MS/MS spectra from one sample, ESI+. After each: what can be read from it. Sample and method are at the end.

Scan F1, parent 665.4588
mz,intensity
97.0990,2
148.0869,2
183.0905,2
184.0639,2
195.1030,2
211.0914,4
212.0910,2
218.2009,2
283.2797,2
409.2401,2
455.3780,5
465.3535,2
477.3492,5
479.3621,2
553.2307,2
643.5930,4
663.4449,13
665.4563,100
The ion is C36H66NaO9+. Another ion of the same compound would help confirm this. Elutes at 8.1 min.

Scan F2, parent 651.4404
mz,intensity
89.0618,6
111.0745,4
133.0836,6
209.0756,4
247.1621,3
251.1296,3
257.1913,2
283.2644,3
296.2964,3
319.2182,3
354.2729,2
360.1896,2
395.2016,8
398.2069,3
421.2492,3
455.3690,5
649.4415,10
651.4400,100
Ion formula probably C35H64NaO9+. Another ion of the same compound would help confirm this. Elutes at 8.0 min.

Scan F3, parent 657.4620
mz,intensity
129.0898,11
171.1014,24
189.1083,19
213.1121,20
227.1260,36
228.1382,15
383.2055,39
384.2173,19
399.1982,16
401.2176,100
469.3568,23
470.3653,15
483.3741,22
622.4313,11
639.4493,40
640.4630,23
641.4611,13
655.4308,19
Ion formula probably C36H65O10+. Elutes at 7.9 min.
Annotated peaks: 639.4493 C36H63O9+ loss of H2O; 401.2176 C20H33O8+; 399.1982 C20H31O8+; 383.2055 C20H31O7+; 227.1260 C12H19O4+; 213.1121 C11H17O4+; 171.1014 C9H15O3+; 129.0898 C7H13O2+

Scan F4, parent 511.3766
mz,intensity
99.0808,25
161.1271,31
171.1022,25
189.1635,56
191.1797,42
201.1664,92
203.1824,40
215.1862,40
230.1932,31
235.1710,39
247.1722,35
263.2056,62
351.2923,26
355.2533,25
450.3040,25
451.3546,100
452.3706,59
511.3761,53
The ion is C33H51O4+. This scan alone may not settle the call. Some main peaks are unassigned, so the spectrum may be mixed. Elutes at 7.9 min.

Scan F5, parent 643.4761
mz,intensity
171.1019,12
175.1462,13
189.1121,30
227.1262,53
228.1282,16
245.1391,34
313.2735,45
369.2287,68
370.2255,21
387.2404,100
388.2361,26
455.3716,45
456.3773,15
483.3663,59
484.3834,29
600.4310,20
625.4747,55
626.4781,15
Ion formula probably C36H67O9+. Elutes at 8.1 min.
Annotated peaks: 483.3663 C28H51O6+; 455.3716 C27H51O5+; 387.2404 C20H35O7+; 369.2287 C20H33O6+; 313.2735 C19H37O3+; 245.1391 C12H21O5+; 227.1262 C12H19O4+; 189.1121 C9H17O4+; 171.1019 C9H15O3+

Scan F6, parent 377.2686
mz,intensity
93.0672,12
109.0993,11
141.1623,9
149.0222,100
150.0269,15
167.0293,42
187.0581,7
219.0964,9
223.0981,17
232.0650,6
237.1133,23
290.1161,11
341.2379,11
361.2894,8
The ion is C23H37O4+. This scan alone may not settle the call. Elutes at 8.1 min.
Annotated peaks: 237.1133 C13H17O4+; 149.0222 C8H5O3+

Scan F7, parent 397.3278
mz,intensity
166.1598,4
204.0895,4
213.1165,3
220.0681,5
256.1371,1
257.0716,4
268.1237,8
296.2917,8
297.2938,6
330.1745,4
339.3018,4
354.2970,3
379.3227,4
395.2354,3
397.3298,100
The ion is C22H46NaO4+. Another ion of the same compound would help confirm this. Elutes at 7.9 min.

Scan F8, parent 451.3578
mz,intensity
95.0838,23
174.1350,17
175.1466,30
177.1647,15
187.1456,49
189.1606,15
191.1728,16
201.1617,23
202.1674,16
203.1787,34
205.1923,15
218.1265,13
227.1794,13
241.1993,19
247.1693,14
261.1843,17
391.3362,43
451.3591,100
The ion is C31H47O2+. Elutes at 7.9 min.

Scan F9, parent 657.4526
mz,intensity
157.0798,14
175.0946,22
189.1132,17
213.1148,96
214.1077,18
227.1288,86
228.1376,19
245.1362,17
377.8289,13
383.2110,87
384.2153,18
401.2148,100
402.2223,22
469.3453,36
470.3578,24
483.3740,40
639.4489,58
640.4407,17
Ion formula probably C36H65O10+. This scan alone may not settle the call. Some main peaks are unassigned, so the spectrum may be mixed. Elutes at 7.9 min.

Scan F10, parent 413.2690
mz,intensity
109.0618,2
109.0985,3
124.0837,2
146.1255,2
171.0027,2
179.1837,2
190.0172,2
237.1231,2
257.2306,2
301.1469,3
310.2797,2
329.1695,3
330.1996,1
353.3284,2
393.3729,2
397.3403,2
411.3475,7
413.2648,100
The ion is C24H38NaO4+. This scan alone may not settle the call. Elutes at 8.2 min.

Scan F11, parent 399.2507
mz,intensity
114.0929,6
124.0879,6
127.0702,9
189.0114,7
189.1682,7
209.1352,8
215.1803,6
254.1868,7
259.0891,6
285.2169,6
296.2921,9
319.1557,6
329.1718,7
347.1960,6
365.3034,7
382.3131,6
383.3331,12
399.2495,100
Ion formula probably C23H36NaO4+. Elutes at 8.1 min.

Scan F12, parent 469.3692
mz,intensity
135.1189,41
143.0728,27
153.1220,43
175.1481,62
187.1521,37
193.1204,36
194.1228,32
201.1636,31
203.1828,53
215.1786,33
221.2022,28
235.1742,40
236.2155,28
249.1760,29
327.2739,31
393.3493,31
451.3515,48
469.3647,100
Ion formula probably C31H49O3+. Some main peaks are unassigned, so the spectrum may be mixed. Elutes at 7.9 min.

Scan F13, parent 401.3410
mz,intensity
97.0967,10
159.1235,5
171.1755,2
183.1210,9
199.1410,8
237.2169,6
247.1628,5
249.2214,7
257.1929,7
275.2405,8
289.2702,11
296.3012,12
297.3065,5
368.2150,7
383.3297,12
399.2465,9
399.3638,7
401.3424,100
Ion formula probably C27H45O2+. Elutes at 8.0 min.

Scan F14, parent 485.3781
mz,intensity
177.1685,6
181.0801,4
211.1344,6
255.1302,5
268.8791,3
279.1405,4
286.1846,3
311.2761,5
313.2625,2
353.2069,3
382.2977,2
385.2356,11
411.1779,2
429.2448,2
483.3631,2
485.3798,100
Ion formula probably C26H54NaO6+. Another ion of the same compound would help confirm this. Elutes at 7.8 min.

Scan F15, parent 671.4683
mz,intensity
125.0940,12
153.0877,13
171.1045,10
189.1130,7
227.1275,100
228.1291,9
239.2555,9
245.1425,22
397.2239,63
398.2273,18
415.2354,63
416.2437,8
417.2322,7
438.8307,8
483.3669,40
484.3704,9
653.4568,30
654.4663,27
Ion formula probably C37H67O10+. Elutes at 8.1 min.
Annotated peaks: 654.4663 C37H66O9+•; 653.4568 C37H65O9+ loss of H2O; 483.3669 C28H51O6+; 415.2354 C21H35O8+; 397.2239 C21H33O7+; 227.1275 C12H19O4+; 189.1130 C9H17O4+

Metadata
Organism or sample type: Homo sapiens
Mass spectrometer: maXis
Study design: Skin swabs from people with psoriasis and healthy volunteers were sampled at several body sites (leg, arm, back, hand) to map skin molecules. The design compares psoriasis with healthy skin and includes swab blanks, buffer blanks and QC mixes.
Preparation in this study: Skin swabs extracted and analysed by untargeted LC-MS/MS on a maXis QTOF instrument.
Material: skin swab
Clinical group: healthy
Data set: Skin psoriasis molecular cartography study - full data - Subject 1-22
Tags: Skin, Psoriasis
